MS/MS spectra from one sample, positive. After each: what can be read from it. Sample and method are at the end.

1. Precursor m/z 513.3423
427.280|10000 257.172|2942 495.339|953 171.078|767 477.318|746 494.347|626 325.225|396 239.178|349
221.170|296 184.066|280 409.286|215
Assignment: Tentative composition C28H49O8+. A better scan would help confirm this. Some main peaks are unassigned, so the spectrum may be mixed. RT = 218 s

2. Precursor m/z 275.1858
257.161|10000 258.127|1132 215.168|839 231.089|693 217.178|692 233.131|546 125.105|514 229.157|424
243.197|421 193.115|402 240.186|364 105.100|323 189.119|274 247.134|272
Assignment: Tentative composition C14H27O5+. Another ion of the same compound would help confirm this. RT = 163 s

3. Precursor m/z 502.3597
133.086|10000(C6H13O3+) 147.102|9863(C7H15O3+) 103.075|6426(C5H11O2+) 191.128|3281(C9H19O4+) 161.117|2323(C8H17O3+) 205.144|1826(C10H21O4+) 101.060|1609(C5H9O2+) 177.113|1324(C8H17O4+)
117.091|1195(C6H13O2+) 249.170|760(C12H25O5+) 485.332|470(C23H49O10+) 145.086|468(C7H13O3+) 115.075|437(C6H11O2+) 129.091|400(C7H13O2+)
Assignment: [M+NH4]+ of C23H48O10; best candidate, uncertain: CCCCOCCOCCOCCOCCOCCOCCOCCOCCOCCOC. Confidence 0.50. RT = 172 s.
Chance of each structure for C23H48O10 [M+NH4]+: CCCCOCCOCCOCCOCCOCCOCCOCCOCCOCCOC (0.50); something else (0.50)

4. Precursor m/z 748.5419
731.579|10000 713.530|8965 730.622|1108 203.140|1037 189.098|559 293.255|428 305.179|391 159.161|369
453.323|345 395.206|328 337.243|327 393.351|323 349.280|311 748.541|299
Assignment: Tentative composition C36H78NO14+. A better scan would help confirm this. Some main peaks are unassigned, so the spectrum may be mixed. RT = 239 s

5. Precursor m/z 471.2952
471.296|10000(precursor) 257.175|7012(C14H25O4+) 171.102|4673(C9H15O3+) 215.128|2981(C11H19O4+) 157.086|2952(C8H13O3+) 229.144|2783(C12H21O4+) 413.254|1935(C22H37O7+) 243.159|1868(C13H23O4+)
125.096|1798(C8H13O+) 385.223|1703(C20H33O7+) 239.165|1560(C14H23O3+) 139.076|1390(C8H11O2+) 189.112|1240(C9H17O4+) 197.118|1196(C11H17O3+)
Assignment: Tentative composition C25H43O8+. Confidence 0.54. RT = 188 s

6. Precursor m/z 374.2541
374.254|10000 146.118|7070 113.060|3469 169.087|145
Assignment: Tentative formulas, best first: C19H36NO6+, score 0.89. Under C19H36NO6+: assigned ions: 146.118 C7H16NO2+, 113.060 C6H9O2+. RT = 197 s

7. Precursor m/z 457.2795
457.281|10000(precursor) 229.144|8086(C12H21O4+) 257.175|8081(C14H25O4+) 171.102|7207(C9H15O3+) 211.133|3591(C12H19O3+) 125.096|2954(C8H13O+) 399.239|2133(C21H35O7+) 189.113|2053(C9H17O4+)
269.176|1653(C15H25O4+) 125.060|1571(C7H9O2+) 201.113|1436(C10H17O4+) 239.165|1144(C14H23O3+) 153.091|1137(C9H13O2+) 97.101|1057(C7H13+)
Assignment: Tentative composition C24H41O8+. Confidence 0.55. RT = 175 s

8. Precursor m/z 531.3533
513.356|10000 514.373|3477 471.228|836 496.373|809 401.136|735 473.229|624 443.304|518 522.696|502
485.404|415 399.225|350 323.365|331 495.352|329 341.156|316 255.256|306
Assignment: Tentative composition C28H51O9+. Another ion of the same compound would help confirm this. Some main peaks are unassigned, so the spectrum may be mixed. RT = 222 s

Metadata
Species: Homo sapiens
Mass spectrometer: LTQ Velos ETD
Run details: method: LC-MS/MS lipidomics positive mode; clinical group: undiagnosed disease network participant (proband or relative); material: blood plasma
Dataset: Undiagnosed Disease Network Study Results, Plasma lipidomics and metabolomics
